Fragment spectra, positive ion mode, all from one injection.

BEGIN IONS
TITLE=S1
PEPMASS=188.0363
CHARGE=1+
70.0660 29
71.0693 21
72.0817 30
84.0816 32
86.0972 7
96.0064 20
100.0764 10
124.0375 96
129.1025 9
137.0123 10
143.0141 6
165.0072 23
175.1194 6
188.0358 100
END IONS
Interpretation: [M+Na]+ of C5H11NO3S, probably Methionine sulfoxide, C[S+]([O-])CCC(N)C(=O)O. (p = 0.75). It comes off at 0.6 min.
Chance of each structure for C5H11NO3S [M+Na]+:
- Methionine sulfoxide, C[S+]([O-])CCC(N)C(=O)O, p=0.75
- none of these, p=0.25
Peak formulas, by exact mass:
- 70.0660 C4H8N+ (loss of CH3NaO3S)
- 72.0817 C4H10N+ (loss of CHNaO3S)
- 84.0816 C5H10N+ (loss of HNaO3S)
- 96.0064 C2H3NNaO2+ (loss of C3H8OS)
- 100.0764 C5H10NO+ (loss of HNaO2S)
- 124.0375 C4H7NNaO2+ (loss of CH4OS)
- 143.0141 C4H8NaO2S+ (loss of CH3NO)
- 188.0358 precursor

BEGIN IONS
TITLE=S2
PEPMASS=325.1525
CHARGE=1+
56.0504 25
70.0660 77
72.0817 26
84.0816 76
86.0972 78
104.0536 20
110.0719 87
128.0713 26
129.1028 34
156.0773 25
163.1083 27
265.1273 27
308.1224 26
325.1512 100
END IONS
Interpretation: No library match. No confident formula. Small ions: 163.1083 C6H15N2O3+, 156.0773 C6H10N3O2+, 129.1028 C6H13N2O+, 128.0713 C6H10NO2+, 110.0719 C5H8N3+, 86.0972 C5H12N+, 84.0816 C5H10N+. Possible markers: 110.0719 (histidine immonium), 86.0972 (leucine or isoleucine immonium), 84.0816 (lysine or pipecolate immonium). It comes off at 0.7 min.

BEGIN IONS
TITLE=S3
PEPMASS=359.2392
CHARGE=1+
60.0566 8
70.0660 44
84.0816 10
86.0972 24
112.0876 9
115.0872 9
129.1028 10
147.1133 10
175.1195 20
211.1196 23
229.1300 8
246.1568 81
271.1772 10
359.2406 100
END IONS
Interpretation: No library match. No confident formula. Small ions: 147.1133 C6H15N2O2+, 129.1028 C6H13N2O+, 115.0872 C5H11N2O+, 112.0876 C5H10N3+, 86.0972 C5H12N+, 84.0816 C5H10N+. Possible markers: 86.0972 (leucine or isoleucine immonium). It comes off at 0.7 min.

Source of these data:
Instrument: Q Exactive
Sample metadata: extract: methanol-water 1:1; treatment: chemical mixture added; time: 24 h; method: C18 reverse phase, positive ESI, Q Exactive; run type: medium control
Data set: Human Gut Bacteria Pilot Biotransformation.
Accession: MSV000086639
